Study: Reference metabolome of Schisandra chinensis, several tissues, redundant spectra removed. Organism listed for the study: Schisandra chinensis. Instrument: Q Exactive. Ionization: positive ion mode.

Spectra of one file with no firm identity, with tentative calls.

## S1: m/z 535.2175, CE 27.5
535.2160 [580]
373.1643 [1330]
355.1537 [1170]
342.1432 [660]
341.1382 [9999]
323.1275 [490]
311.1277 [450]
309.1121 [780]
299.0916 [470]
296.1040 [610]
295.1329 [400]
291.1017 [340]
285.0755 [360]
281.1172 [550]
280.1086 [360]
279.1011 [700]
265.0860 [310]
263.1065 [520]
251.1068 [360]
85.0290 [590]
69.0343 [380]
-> Ion C27H35O11+, likely [M+H]+ of C27H34O11; structure open. (p = 0.84).
Peak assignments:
  m/z 85.0290 C4H5O2+
  m/z 263.1065 C18H15O2+
  m/z 279.1011 C18H15O3+
  m/z 281.1172 C18H17O3+
  m/z 295.1329 C19H19O3+
  m/z 299.0916 C17H15O5+
  m/z 309.1121 C19H17O4+
  m/z 311.1277 C19H19O4+
  m/z 323.1275 C20H19O4+
  m/z 341.1382 C20H21O5+
  m/z 355.1537 C21H23O5+
  m/z 373.1643 C21H25O6+
  m/z 535.2160 precursor

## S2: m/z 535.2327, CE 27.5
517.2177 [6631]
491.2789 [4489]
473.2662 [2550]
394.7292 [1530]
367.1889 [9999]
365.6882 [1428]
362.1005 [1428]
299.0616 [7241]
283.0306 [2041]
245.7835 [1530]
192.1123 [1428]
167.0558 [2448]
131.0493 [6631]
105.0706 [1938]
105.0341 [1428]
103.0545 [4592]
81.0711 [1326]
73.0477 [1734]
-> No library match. Formula: undetermined. By mass alone: 105.0706 C8H9+, 103.0545 C8H7+.

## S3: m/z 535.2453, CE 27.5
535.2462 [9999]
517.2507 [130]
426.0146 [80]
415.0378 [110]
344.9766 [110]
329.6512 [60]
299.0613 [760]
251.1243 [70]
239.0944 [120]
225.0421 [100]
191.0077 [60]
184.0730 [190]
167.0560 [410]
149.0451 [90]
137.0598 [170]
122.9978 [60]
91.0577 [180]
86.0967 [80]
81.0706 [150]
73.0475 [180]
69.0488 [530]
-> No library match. Formula: undetermined. By mass alone: 149.0451 C5H9O5+, 86.0967 C5H12N+.

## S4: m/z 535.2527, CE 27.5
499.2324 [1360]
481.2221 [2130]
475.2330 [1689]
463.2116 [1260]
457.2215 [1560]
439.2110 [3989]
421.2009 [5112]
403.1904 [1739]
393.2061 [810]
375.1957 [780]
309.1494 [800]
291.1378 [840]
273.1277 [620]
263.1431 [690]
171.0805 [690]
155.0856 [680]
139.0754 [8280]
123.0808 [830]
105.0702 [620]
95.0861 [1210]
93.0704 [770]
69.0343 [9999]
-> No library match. Formula: undetermined. Mass differences fit 2 H2O to 499.2324, 3 H2O to 481.2221, C2H4O2 to 475.2330. By mass alone: 155.0856 C12H11+, 123.0808 C8H11O+, 105.0702 C8H9+, 95.0861 C7H11+, 93.0704 C7H9+.

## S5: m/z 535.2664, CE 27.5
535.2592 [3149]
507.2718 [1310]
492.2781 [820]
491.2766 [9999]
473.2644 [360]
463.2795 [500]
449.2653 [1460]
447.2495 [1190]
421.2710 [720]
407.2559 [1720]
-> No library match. Formula: undetermined. Mass differences fit CO to 507.2718, CO2 to 491.2766.

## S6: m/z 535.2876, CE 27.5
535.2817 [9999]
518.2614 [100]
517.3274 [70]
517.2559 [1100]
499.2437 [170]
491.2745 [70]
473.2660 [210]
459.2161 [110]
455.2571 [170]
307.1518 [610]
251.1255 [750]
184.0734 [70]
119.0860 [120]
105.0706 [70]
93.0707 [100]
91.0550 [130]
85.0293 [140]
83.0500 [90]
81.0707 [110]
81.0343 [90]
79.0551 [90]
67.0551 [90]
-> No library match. Formula: undetermined. By mass alone: 119.0860 C9H11+, 105.0706 C8H9+.

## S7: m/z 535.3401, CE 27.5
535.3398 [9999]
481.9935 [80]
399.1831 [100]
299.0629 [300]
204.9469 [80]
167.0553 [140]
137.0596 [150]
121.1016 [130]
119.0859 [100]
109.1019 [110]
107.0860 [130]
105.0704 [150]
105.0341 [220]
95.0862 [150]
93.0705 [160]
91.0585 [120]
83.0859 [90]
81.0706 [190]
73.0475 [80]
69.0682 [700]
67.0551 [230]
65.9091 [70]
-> Best ion formula, uncertain: C32H48NaO5+. (p = 0.64).
Ranked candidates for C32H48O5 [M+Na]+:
  0.25 AKBA, CC(=O)OC1CCC2(C)C(CCC3(C)C2C(=O)C=C2C4C(C)C(C)CCC4(C)CCC23C)C1(C)C(=O)O
  0.75 something else
Peak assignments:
  m/z 67.0551 C5H7+
  m/z 81.0706 C6H9+
  m/z 83.0859 C6H11+
  m/z 93.0705 C7H9+
  m/z 95.0862 C7H11+
  m/z 105.0341 C7H5O+
  m/z 105.0704 C8H9+
  m/z 107.0860 C8H11+
  m/z 109.1019 C8H13+
  m/z 119.0859 C9H11+
  m/z 121.1016 C9H13+
  m/z 137.0596 C8H9O2+
  m/z 535.3398 precursor

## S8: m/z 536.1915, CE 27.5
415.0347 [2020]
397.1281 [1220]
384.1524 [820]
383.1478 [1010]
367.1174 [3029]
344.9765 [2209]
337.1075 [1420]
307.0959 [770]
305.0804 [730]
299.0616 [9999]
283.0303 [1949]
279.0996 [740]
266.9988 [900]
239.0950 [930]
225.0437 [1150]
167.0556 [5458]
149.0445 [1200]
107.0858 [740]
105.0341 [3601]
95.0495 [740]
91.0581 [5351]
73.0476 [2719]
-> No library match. Formula: undetermined. By mass alone: 149.0445 C5H9O5+, 107.0858 C8H11+, 95.0495 C6H7O+.

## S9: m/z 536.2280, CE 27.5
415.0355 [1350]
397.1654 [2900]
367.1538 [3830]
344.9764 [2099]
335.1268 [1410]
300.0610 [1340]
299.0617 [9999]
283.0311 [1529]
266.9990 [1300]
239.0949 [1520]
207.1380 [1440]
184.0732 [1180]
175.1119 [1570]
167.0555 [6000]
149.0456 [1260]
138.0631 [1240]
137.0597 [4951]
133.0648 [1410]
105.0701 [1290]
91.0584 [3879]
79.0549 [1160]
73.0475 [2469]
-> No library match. Formula: undetermined. By mass alone: 149.0456 C6H5N4O+, 105.0701 C8H9+.

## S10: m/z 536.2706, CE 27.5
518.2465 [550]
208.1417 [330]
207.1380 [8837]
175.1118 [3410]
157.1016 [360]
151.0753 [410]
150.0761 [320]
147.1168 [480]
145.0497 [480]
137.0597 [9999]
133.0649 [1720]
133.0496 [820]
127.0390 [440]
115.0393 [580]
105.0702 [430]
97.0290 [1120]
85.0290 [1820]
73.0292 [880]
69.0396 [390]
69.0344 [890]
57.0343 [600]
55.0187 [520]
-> Best ion formula, uncertain: C24H42NO12+. (p = 0.83).
Ranked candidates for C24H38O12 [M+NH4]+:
  0.12 CC(=O)C=CC12OC1(C)CC(OC1OC(COC3OCC(O)(CO)C3O)C(O)C(O)C1O)CC2(C)C
  0.04 CC(=O)C=C=C1C(C)(C)CC(O)CC1(C)OC1OC(COC2OCC(O)(CO)C2O)C(O)C(O)C1O
  0.84 something else
Peak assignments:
  m/z 55.0187 C3H3O+
  m/z 57.0343 C3H5O+
  m/z 69.0344 C4H5O+
  m/z 73.0292 C3H5O2+
  m/z 85.0290 C4H5O2+
  m/z 97.0290 C5H5O2+
  m/z 105.0702 C8H9+
  m/z 115.0393 C5H7O3+
  m/z 127.0390 C6H7O3+
  m/z 133.0496 C5H9O4+
  m/z 133.0649 C9H9O+
  m/z 137.0597 C8H9O2+
  m/z 145.0497 C6H9O4+
  m/z 147.1168 C11H15+
  m/z 151.0753 C9H11O2+
  m/z 175.1118 C12H15O+
  m/z 207.1380 C13H19O2+

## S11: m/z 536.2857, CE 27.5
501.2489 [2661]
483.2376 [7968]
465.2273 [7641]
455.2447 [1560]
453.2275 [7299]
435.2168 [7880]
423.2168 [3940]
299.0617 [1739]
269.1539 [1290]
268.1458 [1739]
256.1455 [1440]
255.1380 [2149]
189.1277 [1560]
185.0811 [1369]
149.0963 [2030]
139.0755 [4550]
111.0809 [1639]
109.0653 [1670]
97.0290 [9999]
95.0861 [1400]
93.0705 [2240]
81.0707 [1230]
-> Best ion formula, uncertain: C28H42NO9+. (p = 0.81).
Peak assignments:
  m/z 81.0707 C6H9+
  m/z 93.0705 C7H9+
  m/z 95.0861 C7H11+
  m/z 97.0290 C5H5O2+
  m/z 109.0653 C7H9O+
  m/z 111.0809 C7H11O+
  m/z 139.0755 C8H11O2+
  m/z 149.0963 C10H13O+
  m/z 185.0811 C9H13O4+
  m/z 189.1277 C13H17O+
  m/z 255.1380 C17H19O2+
  m/z 256.1455 C17H20O2+•
  m/z 268.1458 C18H20O2+•
  m/z 269.1539 C18H21O2+
  m/z 423.2168 C26H31O5+
  m/z 435.2168 C27H31O5+
  m/z 453.2275 C27H33O6+
  m/z 455.2447 C27H35O6+
  m/z 465.2273 C28H33O6+
  m/z 483.2376 C28H35O7+
  m/z 501.2489 C28H37O8+

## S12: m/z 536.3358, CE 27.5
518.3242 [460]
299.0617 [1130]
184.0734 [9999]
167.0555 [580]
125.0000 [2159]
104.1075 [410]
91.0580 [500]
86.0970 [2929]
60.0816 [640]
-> Ion C26H51NO8P+, likely [M+H]+ of C26H50NO8P; structure open. (p = 0.95).
Peak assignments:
  m/z 60.0816 C3H10N+
  m/z 86.0970 C5H12N+
  m/z 104.1075 C5H14NO+
  m/z 125.0000 C2H6O4P+
  m/z 184.0734 C5H15NO4P+
  m/z 518.3242 C26H49NO7P+

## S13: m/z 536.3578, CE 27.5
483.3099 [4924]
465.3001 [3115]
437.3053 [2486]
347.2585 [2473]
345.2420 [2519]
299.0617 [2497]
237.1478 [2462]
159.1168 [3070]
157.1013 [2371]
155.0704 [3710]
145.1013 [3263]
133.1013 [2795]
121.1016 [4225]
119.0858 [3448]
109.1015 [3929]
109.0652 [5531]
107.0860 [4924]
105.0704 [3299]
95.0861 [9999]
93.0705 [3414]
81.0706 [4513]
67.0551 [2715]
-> Ion C30H50NO7+, likely [M+NH4]+ of C30H46O7; structure open. (p = 0.74).
Peak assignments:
  m/z 67.0551 C5H7+
  m/z 81.0706 C6H9+
  m/z 93.0705 C7H9+
  m/z 95.0861 C7H11+
  m/z 105.0704 C8H9+
  m/z 107.0860 C8H11+
  m/z 109.0652 C7H9O+
  m/z 109.1015 C8H13+
  m/z 119.0858 C9H11+
  m/z 121.1016 C9H13+
  m/z 133.1013 C10H13+
  m/z 145.1013 C11H13+
  m/z 155.0704 C8H11O3+
  m/z 157.1013 C12H13+
  m/z 159.1168 C12H15+
  m/z 345.2420 C22H33O3+
  m/z 347.2585 C22H35O3+
  m/z 437.3053 C29H41O3+
  m/z 465.3001 C30H41O4+
  m/z 483.3099 C30H43O5+

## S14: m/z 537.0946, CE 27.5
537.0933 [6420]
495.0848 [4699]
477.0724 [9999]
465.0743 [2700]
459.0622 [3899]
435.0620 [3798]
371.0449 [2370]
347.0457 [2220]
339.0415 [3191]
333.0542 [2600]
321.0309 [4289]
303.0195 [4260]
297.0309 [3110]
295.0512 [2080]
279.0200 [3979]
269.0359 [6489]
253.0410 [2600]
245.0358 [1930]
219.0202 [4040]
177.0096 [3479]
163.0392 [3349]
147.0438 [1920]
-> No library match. Candidate ion formulas, none certain: C24H22N2NaO9S+, score 0.08. Mass differences fit C2H2O to 495.0848.

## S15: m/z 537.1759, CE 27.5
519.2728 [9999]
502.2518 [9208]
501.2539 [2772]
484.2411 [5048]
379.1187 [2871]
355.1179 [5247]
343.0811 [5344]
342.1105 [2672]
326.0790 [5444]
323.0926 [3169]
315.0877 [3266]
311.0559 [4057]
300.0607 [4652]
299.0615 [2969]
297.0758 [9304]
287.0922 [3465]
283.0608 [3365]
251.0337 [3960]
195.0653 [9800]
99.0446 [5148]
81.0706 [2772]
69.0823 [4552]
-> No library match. Formula: undetermined. By mass alone: 99.0446 C5H7O2+.

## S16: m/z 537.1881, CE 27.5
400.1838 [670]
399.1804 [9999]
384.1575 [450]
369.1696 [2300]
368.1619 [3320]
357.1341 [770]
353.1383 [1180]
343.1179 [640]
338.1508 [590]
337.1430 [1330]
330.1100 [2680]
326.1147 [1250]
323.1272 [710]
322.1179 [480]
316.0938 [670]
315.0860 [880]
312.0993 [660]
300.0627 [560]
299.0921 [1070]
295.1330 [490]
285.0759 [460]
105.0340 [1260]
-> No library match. Candidate ion formulas, none certain: C31H30NaO7+, score 0.36.

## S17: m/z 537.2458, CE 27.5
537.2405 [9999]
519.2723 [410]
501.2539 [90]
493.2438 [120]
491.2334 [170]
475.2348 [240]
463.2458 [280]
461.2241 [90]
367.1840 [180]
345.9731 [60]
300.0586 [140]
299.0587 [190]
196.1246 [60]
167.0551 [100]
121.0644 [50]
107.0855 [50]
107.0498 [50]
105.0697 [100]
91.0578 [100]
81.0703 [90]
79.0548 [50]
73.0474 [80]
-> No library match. Formula: undetermined. Mass differences fit C2H2O3 to 463.2458. By mass alone: 107.0855 C8H11+, 107.0498 C7H7O+, 105.0697 C8H9+, 81.0703 C6H9+, 79.0548 C6H7+.

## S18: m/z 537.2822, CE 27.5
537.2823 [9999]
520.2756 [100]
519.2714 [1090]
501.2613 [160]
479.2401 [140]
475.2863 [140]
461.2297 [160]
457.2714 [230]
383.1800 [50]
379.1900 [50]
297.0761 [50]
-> Ion C30H42NaO7+, likely [M+Na]+ of C30H42O7; structure open. Likely class: Prenol lipids. (p = 0.85).
Peak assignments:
  m/z 297.0761 C17H13O5+
  m/z 379.1900 C24H27O4+
  m/z 457.2714 C29H38NaO3+
  m/z 461.2297 C27H34NaO5+
  m/z 479.2401 C27H36NaO6+
  m/z 519.2714 C30H40NaO6+
  m/z 537.2823 precursor

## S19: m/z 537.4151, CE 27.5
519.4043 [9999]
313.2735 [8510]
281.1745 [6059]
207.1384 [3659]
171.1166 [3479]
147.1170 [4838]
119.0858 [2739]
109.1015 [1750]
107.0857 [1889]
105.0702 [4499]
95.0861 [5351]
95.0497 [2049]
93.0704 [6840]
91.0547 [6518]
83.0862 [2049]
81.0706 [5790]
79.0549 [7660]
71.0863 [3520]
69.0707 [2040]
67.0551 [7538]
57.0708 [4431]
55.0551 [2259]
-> Best ion formula, uncertain: C32H57O6+.
Peak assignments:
  m/z 55.0551 C4H7+
  m/z 57.0708 C4H9+
  m/z 67.0551 C5H7+
  m/z 69.0707 C5H9+
  m/z 71.0863 C5H11+
  m/z 79.0549 C6H7+
  m/z 81.0706 C6H9+
  m/z 83.0862 C6H11+
  m/z 91.0547 C7H7+
  m/z 93.0704 C7H9+
  m/z 95.0497 C6H7O+
  m/z 95.0861 C7H11+
  m/z 105.0702 C8H9+
  m/z 107.0857 C8H11+
  m/z 109.1015 C8H13+
  m/z 119.0858 C9H11+
  m/z 147.1170 C11H15+
  m/z 171.1166 C13H15+
  m/z 207.1384 C13H19O2+
  m/z 281.1745 C16H25O4+
  m/z 313.2735 C19H37O3+
  m/z 519.4043 C32H55O5+

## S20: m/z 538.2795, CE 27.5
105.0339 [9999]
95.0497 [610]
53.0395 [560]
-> Best ion formula, uncertain: C31H40NO7+. (p = 0.61).
Peak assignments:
  m/z 53.0395 C4H5+
  m/z 95.0497 C6H7O+
  m/z 105.0339 C7H5O+

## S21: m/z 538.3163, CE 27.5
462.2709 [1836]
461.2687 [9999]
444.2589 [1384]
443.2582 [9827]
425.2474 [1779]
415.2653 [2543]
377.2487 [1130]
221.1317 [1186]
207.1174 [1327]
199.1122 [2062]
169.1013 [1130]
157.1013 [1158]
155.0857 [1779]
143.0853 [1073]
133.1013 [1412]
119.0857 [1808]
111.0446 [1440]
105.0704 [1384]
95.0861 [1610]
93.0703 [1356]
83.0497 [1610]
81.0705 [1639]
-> Best ion formula, uncertain: C32H44NO6+. (p = 0.84).
Peak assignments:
  m/z 81.0705 C6H9+
  m/z 83.0497 C5H7O+
  m/z 93.0703 C7H9+
  m/z 95.0861 C7H11+
  m/z 105.0704 C8H9+
  m/z 111.0446 C6H7O2+
  m/z 119.0857 C9H11+
  m/z 133.1013 C10H13+
  m/z 143.0853 C11H11+
  m/z 155.0857 C12H11+
  m/z 157.1013 C12H13+
  m/z 169.1013 C13H13+
  m/z 199.1122 C14H15O+
  m/z 207.1174 C16H15+
  m/z 377.2487 C26H33O2+
  m/z 425.2474 C30H33O2+
  m/z 443.2582 C30H35O3+
  m/z 461.2687 C30H37O4+

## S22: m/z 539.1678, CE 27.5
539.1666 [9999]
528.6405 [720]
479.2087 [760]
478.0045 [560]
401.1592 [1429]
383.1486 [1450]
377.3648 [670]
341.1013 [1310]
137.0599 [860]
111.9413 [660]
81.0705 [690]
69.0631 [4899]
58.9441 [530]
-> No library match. Formula: undetermined. By mass alone: 137.0599 C8H9O2+, 81.0705 C6H9+.
